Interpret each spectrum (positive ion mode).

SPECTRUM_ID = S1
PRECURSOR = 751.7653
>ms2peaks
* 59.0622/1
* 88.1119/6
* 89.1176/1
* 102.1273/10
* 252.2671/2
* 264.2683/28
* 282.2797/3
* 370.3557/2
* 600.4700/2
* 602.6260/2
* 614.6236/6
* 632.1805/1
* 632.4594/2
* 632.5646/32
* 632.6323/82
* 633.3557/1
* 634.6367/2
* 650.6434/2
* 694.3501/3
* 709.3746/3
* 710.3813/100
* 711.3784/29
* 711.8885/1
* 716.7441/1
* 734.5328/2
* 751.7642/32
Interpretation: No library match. No confident formula. By mass alone: 102.1273 C6H16N+, 88.1119 C5H14N+. RT 9.0 min.

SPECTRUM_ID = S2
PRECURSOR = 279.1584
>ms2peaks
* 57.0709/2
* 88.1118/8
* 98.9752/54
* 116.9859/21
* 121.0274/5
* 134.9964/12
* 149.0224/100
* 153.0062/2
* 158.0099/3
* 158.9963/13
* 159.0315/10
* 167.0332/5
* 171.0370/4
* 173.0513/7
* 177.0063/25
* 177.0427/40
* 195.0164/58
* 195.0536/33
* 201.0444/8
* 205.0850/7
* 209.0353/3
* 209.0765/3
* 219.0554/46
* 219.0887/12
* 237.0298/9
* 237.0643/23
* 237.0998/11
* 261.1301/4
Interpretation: Ion C16H23O4+, likely [M+H]+ of C16H22O4; structure open. Some main peaks are unassigned, so the spectrum may be mixed. RT 9.1 min.

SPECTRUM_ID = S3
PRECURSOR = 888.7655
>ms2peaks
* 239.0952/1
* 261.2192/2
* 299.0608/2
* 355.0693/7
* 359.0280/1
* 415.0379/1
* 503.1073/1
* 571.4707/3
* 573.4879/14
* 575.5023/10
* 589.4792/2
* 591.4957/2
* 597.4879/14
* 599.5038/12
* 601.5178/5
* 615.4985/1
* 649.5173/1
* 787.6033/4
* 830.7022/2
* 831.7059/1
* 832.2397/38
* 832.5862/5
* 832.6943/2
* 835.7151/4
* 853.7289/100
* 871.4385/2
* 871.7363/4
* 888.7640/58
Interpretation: Ion C55H102NO7+, likely [M+NH4]+ of C55H98O7; structure open. Likely class: Glycerolipids. This scan alone may not settle the call. RT 9.1 min.
Fragment ions: 888.7640 C55H102NO7+ precursor | 853.7289 C55H97O6+ (loss of H2O + NH3) | 601.5178 C39H69O4+ | 599.5038 C39H67O4+ | 575.5023 C37H67O4+ | 573.4879 C37H65O4+

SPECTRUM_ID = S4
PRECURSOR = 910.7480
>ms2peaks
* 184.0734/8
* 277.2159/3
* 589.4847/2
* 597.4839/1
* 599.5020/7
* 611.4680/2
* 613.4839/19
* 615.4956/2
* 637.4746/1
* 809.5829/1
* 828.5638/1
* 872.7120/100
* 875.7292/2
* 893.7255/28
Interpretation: The ion is C57H100NO7+. This scan alone may not settle the call. RT 9.1 min.

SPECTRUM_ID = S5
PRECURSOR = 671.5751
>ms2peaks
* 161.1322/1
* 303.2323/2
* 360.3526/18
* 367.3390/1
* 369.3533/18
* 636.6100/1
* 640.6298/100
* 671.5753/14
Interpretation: Tentative composition C47H75O2+. This scan alone may not settle the call. Some main peaks are unassigned, so the spectrum may be mixed. RT 9.3 min.

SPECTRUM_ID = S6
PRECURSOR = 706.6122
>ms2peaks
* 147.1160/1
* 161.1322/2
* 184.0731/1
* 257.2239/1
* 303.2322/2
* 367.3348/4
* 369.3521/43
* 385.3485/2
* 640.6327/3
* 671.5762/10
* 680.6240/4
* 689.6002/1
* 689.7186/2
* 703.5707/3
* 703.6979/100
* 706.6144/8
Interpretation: The ion is C47H80NO3+. This scan alone may not settle the call. Some main peaks are unassigned, so the spectrum may be mixed. RT 9.3 min.

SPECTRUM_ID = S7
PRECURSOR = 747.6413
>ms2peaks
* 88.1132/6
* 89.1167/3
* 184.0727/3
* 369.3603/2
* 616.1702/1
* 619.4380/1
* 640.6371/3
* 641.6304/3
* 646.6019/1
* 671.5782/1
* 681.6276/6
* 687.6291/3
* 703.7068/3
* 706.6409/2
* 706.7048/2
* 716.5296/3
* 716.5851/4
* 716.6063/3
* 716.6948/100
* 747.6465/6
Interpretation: Tentative composition C49H83N2O3+. Another ion of the same compound would help confirm this. Some main peaks are unassigned, so the spectrum may be mixed. RT 9.3 min.

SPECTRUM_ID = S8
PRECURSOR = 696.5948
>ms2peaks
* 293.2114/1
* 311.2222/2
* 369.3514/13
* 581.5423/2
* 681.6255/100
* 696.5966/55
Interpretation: The ion is C45H78NO4+. This scan alone may not settle the call. Some main peaks are unassigned, so the spectrum may be mixed. RT 9.3 min.

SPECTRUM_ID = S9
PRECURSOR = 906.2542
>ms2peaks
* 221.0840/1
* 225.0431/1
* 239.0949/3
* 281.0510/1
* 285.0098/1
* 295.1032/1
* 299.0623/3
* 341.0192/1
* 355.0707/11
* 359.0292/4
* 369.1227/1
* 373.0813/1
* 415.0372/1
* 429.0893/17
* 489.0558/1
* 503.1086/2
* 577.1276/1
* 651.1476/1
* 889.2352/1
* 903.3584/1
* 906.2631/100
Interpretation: Reads as siloxane background ion. RT 9.4 min.

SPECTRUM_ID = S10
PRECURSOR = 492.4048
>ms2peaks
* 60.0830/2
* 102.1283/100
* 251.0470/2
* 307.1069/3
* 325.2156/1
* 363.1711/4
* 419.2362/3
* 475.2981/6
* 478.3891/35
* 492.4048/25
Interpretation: Tentative composition C30H54NO4+. RT 9.4 min.
Fragment ions: 492.4048 C30H54NO4+ precursor | 478.3891 C29H52NO4+ (loss of CH2) | 102.1283 C6H16N+

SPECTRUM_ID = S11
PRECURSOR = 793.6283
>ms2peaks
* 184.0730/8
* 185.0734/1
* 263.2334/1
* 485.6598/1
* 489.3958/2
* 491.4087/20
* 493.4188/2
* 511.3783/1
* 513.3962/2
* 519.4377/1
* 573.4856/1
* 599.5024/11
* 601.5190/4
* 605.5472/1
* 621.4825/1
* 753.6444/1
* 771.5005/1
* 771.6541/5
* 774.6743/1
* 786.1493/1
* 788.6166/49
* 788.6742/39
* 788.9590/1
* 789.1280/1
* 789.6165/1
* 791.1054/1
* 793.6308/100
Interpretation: Tentative composition C49H86NaO6+. Another ion of the same compound would help confirm this. RT 9.5 min.

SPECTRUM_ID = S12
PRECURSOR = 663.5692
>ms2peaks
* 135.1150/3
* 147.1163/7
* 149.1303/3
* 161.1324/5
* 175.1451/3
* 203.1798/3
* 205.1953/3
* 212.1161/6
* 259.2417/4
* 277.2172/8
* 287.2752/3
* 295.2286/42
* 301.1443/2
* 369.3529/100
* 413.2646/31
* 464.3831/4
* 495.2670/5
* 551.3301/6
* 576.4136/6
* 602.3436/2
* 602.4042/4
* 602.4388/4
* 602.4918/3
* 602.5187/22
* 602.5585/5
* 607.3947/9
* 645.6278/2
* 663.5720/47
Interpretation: Tentative composition C45H75O3+. This scan alone may not settle the call. RT 9.5 min.
Fragment ions: 663.5720 C45H75O3+ precursor | 369.3529 C27H45+ | 295.2286 C18H31O3+ | 277.2172 C18H29O2+ | 259.2417 C19H31+ | 161.1324 C12H17+ | 147.1163 C11H15+

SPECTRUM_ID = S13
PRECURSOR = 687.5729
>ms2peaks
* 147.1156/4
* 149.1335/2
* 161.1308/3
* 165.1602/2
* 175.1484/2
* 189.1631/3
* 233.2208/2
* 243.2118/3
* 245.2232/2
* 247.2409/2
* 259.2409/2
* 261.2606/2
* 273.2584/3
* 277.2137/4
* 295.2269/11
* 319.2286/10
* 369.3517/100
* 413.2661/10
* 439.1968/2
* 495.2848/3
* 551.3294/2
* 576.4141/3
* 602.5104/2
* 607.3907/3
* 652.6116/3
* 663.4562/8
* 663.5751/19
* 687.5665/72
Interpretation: Ion C47H75O3+, likely [M+H]+ of C47H74O3; structure open. Likely class: Steroids and steroid derivatives. RT 9.5 min.
Fragment ions: 687.5665 C47H75O3+ precursor | 369.3517 C27H45+ | 319.2286 C20H31O3+ | 295.2269 C18H31O3+

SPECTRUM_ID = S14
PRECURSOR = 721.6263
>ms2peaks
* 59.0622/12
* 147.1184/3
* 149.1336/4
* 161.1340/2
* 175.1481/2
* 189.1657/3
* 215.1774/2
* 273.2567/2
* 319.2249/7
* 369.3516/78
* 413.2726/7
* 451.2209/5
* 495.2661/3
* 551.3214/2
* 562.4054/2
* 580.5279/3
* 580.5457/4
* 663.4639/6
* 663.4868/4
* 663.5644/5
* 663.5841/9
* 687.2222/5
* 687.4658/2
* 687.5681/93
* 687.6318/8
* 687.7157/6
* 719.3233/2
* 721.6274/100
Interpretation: Tentative composition C47H81N2O3+. Another ion of the same compound would help confirm this. RT 9.5 min.

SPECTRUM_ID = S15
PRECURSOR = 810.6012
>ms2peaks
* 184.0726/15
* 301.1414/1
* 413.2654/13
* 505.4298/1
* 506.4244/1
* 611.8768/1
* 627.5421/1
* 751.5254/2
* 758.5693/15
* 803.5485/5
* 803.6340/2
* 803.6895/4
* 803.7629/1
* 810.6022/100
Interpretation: Tentative composition C46H85NO8P+. RT 9.6 min.
Fragment ions: 810.6022 C46H85NO8P+ precursor | 758.5693 C42H81NO8P+ (loss of C4H4) | 751.5254 C43H76O8P+ (loss of C3H9N) | 184.0726 C5H15NO4P+

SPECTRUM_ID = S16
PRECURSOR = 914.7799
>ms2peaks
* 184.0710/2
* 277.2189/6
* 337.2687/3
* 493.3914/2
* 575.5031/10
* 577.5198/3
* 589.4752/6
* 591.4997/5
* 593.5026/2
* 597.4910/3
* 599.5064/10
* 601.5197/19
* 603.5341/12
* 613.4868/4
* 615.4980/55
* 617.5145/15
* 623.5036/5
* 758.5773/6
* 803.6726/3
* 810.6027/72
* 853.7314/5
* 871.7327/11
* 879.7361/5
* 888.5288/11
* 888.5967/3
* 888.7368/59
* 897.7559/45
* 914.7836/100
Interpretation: The ion is C55H105NNaO7+. Another ion of the same compound would help confirm this. RT 9.6 min.
Fragment ions: 914.7836 C55H105NNaO7+ precursor | 897.7559 C55H102NaO7+ (loss of NH3) | 871.7327 C53H100NaO7+ (loss of C2H5N) | 853.7314 C53H98NaO6+ (loss of C2H7NO) | 615.4980 C37H68NaO5+

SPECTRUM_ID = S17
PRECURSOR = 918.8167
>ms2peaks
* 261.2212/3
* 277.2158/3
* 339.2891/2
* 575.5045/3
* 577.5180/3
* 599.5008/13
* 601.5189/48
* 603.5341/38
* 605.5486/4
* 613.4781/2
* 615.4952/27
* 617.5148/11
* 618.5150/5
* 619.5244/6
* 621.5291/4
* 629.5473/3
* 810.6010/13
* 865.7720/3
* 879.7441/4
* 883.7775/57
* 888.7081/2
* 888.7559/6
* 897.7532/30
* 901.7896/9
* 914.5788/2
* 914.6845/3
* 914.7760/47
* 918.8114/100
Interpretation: Tentative composition C57H108NO7+. RT 9.6 min.
Fragment ions: 918.8114 C57H108NO7+ precursor | 901.7896 C57H105O7+ (loss of NH3) | 883.7775 C57H103O6+ (loss of H2O + NH3) | 629.5473 C41H73O4+ | 617.5148 C39H69O5+ | 605.5486 C39H73O4+ | 603.5341 C39H71O4+ | 601.5189 C39H69O4+ | 577.5180 C37H69O4+ | 575.5045 C37H67O4+ | 339.2891 C21H39O3+ | 277.2158 C18H29O2+ | 261.2212 C18H29O+

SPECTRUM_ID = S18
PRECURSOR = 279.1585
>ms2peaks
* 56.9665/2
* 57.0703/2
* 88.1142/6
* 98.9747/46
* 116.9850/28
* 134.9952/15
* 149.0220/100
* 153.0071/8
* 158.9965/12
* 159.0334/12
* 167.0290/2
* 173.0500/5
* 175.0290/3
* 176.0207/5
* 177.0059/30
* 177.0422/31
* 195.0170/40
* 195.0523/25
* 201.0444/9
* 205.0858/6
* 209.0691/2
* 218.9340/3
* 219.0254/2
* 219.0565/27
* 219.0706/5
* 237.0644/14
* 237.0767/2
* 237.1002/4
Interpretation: The ion is C16H23O4+. Some main peaks are unassigned, so the spectrum may be mixed. RT 9.6 min.

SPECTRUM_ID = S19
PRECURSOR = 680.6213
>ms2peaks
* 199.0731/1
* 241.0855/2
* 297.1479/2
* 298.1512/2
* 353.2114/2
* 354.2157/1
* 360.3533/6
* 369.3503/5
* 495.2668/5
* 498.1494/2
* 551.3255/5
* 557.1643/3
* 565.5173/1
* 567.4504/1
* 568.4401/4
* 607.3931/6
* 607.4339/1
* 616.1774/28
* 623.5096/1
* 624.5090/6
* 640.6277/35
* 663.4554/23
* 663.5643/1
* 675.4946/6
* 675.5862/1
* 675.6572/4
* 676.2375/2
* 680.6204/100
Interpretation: Tentative composition C42H82NO5+. This scan alone may not settle the call. RT 9.6 min.

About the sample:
Species: Mus musculus
Time: 10 months
Treatment: maternal Mediterranean diet plus BPA
Material: plasma
Data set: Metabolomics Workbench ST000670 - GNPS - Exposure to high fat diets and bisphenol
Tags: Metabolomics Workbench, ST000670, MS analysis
